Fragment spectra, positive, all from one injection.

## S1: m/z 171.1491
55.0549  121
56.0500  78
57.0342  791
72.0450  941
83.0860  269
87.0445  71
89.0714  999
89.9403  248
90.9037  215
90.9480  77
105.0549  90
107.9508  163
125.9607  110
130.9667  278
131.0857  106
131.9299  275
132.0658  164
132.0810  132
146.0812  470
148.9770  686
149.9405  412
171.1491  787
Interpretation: Likely formula C9H18N2O ([M+H]+, ion C9H19N2O+). Eluted at 0.9 min.

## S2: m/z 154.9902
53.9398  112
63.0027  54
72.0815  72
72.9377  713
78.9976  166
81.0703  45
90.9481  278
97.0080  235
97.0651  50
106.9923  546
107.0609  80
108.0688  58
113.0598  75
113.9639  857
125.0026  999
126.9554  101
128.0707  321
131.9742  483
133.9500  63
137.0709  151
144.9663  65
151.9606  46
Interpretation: Likely iron adduct ion: FeC4H7N2O+. Estimated probability 0.90. Eluted at 1.0 min.

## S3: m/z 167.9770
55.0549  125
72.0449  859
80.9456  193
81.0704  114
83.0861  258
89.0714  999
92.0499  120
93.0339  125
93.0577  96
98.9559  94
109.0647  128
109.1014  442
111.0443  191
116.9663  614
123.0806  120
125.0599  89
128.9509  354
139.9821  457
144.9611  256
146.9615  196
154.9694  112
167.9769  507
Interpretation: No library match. No formula scored well. Neutral losses: CO to 139.9821. Eluted at 0.9 min.

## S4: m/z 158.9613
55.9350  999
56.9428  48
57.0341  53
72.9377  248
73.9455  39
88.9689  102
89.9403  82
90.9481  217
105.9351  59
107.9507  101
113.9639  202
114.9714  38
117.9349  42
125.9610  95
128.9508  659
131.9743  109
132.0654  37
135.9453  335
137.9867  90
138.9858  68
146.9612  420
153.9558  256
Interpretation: Likely inorganic or metal-containing ion. Estimated probability 0.80. Eluted at 0.9 min.

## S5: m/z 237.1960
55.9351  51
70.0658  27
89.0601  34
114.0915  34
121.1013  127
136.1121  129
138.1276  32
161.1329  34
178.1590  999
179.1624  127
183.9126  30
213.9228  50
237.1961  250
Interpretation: Likely formula C14H24N2O ([M+H]+, ion C14H25N2O+). Estimated probability 0.86. Eluted at 0.9 min.
Peak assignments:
136.1121 C9H14N+ (C5H11NO lost)
178.1590 C12H20N+ (C2H5NO lost)
237.1961 C14H25N2O+ precursor
Ranked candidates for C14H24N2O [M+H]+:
10% CC(=O)NC1(C)CCC2CC1C(C)=NC2(C)C
90% other

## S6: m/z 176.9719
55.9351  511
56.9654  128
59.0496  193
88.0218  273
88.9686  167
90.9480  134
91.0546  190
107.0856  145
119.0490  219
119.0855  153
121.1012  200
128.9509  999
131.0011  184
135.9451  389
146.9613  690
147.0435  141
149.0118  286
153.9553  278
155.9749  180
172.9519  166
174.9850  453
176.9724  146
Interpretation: Likely iron adduct ion: FeC4H6N2ONa+. Estimated probability 0.95. Eluted at 0.9 min.

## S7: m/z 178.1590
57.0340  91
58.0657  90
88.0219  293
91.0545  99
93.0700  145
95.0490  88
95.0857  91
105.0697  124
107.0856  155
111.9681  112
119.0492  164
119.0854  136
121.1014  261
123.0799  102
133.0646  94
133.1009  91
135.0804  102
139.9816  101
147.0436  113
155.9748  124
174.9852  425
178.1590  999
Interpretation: Best ion formula, uncertain: C12H20N+. Eluted at 0.9 min.

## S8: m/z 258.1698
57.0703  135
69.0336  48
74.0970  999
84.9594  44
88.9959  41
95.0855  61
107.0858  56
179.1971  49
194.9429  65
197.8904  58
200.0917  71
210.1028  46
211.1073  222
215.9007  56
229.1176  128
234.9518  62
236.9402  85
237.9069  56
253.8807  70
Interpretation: Best ion formula, uncertain: C13H24NO4+. This scan alone may not settle the call. Estimated probability 0.82. Eluted at 1.0 min.
Peak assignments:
57.0703 C4H9+
69.0336 C4H5O+ (C9H19NO3 lost)
74.0970 C4H12N+ (C9H12O4 lost)
95.0855 C7H11+ (C6H13NO4 lost)
107.0858 C8H11+ (C5H13NO4 lost)
200.0917 C9H14NO4+ (C4H10 lost)

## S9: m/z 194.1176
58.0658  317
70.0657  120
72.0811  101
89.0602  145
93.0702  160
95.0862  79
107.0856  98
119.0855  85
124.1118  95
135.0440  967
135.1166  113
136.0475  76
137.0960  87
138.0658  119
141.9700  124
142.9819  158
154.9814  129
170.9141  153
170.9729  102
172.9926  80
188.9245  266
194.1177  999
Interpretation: Likely formula C11H15NO2 ([M+H]+, ion C11H16NO2+). Estimated probability 0.80. Eluted at 0.9 min.
Peak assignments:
58.0658 C3H8N+ (C8H8O2 lost)
70.0657 C4H8N+ (C7H8O2 lost)
72.0811 C4H10N+ (C7H6O2 lost)
93.0702 C7H9+ (C4H7NO2 lost)
95.0862 C7H11+ (C4H5NO2 lost)
107.0856 C8H11+ (C3H5NO2 lost)
119.0855 C9H11+ (C2H5NO2 lost)
124.1118 C8H14N+ (C3H2O2 lost)
135.0440 C8H7O2+ (C3H9N lost)
137.0960 C9H13O+ (C2H3NO lost)
194.1177 C11H16NO2+ precursor

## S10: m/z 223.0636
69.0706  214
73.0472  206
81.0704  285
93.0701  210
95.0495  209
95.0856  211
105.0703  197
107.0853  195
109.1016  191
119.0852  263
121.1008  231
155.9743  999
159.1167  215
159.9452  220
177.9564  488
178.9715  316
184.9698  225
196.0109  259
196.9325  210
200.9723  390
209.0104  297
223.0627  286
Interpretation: Likely inorganic or metal-containing ion. This scan alone may not settle the call. Estimated probability 0.78. Eluted at 0.9 min.

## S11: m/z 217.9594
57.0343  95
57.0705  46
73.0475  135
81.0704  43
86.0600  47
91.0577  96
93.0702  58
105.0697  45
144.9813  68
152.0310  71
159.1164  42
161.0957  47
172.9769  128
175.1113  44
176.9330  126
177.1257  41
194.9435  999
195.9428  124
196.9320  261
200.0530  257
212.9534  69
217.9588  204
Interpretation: Likely inorganic or metal-containing ion. This scan alone may not settle the call. Estimated probability 0.78. Eluted at 0.9 min.

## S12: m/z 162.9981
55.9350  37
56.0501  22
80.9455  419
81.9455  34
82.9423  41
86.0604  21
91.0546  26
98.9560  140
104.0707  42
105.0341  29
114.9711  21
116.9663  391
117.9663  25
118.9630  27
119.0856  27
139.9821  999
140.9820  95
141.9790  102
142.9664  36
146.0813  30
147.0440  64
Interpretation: Likely inorganic or metal-containing ion. Estimated probability 0.80. Eluted at 0.9 min.

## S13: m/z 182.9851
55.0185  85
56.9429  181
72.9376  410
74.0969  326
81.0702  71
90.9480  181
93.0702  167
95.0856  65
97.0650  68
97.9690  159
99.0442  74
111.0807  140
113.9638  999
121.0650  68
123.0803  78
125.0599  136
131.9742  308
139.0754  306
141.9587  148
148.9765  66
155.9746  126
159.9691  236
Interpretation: Likely inorganic or metal-containing ion. Estimated probability 0.80. Eluted at 0.9 min.

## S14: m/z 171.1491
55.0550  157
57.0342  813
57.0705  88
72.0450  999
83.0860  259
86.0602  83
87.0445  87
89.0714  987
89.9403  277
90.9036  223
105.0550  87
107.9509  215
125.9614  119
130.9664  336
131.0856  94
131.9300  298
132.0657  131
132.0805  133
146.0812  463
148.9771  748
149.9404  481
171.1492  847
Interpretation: Likely formula C9H18N2O ([M+H]+, ion C9H19N2O+). Eluted at 1.0 min.

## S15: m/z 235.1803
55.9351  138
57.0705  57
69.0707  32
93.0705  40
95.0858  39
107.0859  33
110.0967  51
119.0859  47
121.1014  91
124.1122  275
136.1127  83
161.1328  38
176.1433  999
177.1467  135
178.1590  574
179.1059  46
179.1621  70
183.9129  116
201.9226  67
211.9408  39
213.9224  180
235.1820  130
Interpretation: Best ion formula, uncertain: C14H23N2O+. Estimated probability 0.82. Eluted at 1.0 min.
Peak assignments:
57.0705 C4H9+ (C10H14N2O lost)
110.0967 C7H12N+ (C7H11NO lost)
119.0859 C9H11+ (C5H12N2O lost)
124.1122 C8H14N+ (C6H9NO lost)
136.1127 C9H14N+ (C5H9NO lost)
176.1433 C12H18N+ (C2H5NO lost)
178.1590 C12H20N+ (C2H3NO lost)
235.1820 C14H23N2O+ precursor

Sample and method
Source given for the study: environmental samples
Instrument: Q Exactive HF
Preparation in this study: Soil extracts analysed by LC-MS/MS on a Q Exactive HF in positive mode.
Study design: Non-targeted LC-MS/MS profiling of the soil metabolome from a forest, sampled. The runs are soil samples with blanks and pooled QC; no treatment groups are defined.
Setting: forest
Material: forest soil
Method: positive mode LC-MS/MS, Q Exactive HF
Dataset: Tuebingen Forest Soil Meta-Metabolome
